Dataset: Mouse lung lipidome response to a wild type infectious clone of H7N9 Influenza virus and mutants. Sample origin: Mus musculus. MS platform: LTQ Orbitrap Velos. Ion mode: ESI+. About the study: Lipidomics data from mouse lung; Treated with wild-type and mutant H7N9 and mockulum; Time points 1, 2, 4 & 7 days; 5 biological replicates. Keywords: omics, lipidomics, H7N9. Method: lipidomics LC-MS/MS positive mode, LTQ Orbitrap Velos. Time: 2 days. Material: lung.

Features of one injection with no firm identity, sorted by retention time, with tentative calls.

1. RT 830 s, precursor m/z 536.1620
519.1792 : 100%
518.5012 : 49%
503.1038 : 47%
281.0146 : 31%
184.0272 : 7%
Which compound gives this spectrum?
Likely siloxane background ion. This scan alone may not settle the call.

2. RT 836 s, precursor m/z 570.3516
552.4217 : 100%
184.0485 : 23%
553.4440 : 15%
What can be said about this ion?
The ion is C30H53NO7P+. This scan alone may not settle the call. Some main peaks are unassigned, so the spectrum may be mixed.

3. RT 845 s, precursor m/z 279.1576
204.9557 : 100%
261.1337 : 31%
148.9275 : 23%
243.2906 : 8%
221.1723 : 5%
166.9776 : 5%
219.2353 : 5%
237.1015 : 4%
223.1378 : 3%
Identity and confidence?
The ion is C16H23O4+. This scan alone may not settle the call. Some main peaks are unassigned, so the spectrum may be mixed.

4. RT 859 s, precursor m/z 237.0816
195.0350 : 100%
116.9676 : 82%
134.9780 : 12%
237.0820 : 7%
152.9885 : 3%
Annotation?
Reads as calcium adduct ion (CaC8H21O3S+).

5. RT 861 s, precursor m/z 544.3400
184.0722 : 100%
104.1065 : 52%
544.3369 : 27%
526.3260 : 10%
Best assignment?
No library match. Formula candidates: C25H55NO7PS+ 0.85. If right, neutral C25H54NO7PS, [M+H]+. By mass alone: 104.1065 C5H14NO+.

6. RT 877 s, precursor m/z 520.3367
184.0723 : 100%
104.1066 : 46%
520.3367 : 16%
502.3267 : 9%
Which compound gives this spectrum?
Ion C26H51NO7P+, likely [M+H]+ of C26H50NO7P; structure open. Class: Glycerophospholipids.

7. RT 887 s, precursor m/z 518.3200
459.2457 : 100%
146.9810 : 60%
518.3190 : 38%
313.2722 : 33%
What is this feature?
Ion C24H50NNaO7P+, likely [M+Na]+ of C24H50NO7P; structure open. Class: Glycerophospholipids.

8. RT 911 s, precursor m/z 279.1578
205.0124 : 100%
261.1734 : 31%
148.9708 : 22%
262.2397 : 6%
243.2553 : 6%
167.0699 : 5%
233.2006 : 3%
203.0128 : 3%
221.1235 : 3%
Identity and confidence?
The ion is C16H23O4+. This scan alone may not settle the call. Some main peaks are unassigned, so the spectrum may be mixed.

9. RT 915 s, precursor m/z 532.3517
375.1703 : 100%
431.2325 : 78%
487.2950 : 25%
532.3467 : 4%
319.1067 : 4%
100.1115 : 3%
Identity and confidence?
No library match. Formula candidates: C31H51NO4P+ 0.36. Losses from the precursor: C2H7N to 487.2950.

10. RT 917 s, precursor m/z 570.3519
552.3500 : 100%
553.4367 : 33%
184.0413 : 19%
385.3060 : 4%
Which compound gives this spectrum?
The ion is C30H53NO7P+. This scan alone may not settle the call.

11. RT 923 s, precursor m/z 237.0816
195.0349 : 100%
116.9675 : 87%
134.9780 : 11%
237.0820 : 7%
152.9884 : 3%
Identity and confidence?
Reads as calcium adduct ion (CaC8H21O3S+).

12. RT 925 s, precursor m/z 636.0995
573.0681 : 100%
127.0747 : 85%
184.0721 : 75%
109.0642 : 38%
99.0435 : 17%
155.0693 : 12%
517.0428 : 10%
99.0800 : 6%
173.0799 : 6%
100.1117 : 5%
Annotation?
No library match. Formula candidates: C23H26NO20+ 0.57. By mass alone: 155.0693 C8H11O3+, 127.0747 C7H11O2+, 109.0642 C7H9O+, 99.0800 C6H11O+, 99.0435 C5H7O2+.

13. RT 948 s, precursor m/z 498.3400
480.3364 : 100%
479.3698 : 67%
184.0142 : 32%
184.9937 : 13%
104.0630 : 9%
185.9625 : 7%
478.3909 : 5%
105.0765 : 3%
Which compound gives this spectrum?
Best ion formula, uncertain: C27H48NO7+. This scan alone may not settle the call.

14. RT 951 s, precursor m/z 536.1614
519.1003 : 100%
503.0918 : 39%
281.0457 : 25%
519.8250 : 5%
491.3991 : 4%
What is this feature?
Likely siloxane background ion. This scan alone may not settle the call.

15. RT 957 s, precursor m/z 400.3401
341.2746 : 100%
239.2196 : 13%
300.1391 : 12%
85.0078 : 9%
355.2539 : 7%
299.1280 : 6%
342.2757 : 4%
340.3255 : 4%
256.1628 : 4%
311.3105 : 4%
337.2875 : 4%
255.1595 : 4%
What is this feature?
Best ion formula, uncertain: C23H46NO4+. Some main peaks are unassigned, so the spectrum may be mixed.

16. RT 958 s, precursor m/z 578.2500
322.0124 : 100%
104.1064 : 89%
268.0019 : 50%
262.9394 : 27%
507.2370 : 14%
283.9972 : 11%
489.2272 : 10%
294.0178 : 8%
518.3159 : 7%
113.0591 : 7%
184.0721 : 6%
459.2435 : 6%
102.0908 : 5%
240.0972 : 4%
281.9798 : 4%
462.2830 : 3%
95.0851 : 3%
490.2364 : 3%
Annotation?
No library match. No confident formula. By mass alone: 113.0591 C6H9O2+, 104.1064 C5H14NO+.

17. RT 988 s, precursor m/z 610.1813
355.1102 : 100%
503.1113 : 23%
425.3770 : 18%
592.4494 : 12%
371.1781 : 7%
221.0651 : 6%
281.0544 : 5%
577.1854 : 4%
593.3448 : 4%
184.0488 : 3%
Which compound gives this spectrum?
Likely siloxane background ion. This scan alone may not settle the call.

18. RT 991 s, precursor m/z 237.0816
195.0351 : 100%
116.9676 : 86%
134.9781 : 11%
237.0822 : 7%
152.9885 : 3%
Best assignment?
Reads as calcium adduct ion (CaC8H21O3S+).

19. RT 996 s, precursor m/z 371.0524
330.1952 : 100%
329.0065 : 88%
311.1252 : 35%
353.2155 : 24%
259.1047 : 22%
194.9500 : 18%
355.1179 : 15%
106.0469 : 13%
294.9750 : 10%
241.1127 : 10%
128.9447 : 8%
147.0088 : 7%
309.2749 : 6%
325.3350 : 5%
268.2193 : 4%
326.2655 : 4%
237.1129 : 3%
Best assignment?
Likely metal adduct ion. This scan alone may not settle the call.

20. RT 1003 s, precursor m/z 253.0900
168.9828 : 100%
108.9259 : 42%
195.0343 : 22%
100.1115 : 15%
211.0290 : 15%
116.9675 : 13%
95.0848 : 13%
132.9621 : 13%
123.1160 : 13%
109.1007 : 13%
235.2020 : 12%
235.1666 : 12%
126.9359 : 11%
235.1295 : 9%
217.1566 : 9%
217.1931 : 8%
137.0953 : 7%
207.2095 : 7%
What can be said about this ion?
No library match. No confident formula. By mass alone: 137.0953 C9H13O+, 123.1160 C9H15+, 109.1007 C8H13+, 95.0848 C7H11+.

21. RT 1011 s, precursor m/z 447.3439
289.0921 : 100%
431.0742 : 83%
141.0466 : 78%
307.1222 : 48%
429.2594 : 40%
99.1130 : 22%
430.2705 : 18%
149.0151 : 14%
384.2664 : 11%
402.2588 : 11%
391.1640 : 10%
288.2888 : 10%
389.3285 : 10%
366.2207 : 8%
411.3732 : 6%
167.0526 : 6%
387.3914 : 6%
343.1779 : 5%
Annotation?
Best ion formula, uncertain: C28H47O4+. This scan alone may not settle the call. Some main peaks are unassigned, so the spectrum may be mixed.

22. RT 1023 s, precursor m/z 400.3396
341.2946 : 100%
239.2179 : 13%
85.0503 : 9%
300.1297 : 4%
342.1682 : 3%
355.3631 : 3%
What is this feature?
The ion is C23H46NO4+. This scan alone may not settle the call.

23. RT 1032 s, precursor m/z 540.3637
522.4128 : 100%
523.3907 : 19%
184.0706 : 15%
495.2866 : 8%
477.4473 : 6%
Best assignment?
The ion is C26H55NO8P+. This scan alone may not settle the call. Some main peaks are unassigned, so the spectrum may be mixed.

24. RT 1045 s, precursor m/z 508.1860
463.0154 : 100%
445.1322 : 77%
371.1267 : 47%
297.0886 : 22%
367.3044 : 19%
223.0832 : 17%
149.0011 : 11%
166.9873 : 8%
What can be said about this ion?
Likely siloxane background ion. This scan alone may not settle the call.

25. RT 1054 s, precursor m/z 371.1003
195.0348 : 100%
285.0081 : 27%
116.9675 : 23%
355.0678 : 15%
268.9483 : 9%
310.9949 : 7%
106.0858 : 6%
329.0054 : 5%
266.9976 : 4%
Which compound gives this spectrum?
Likely siloxane background ion. This scan alone may not settle the call.
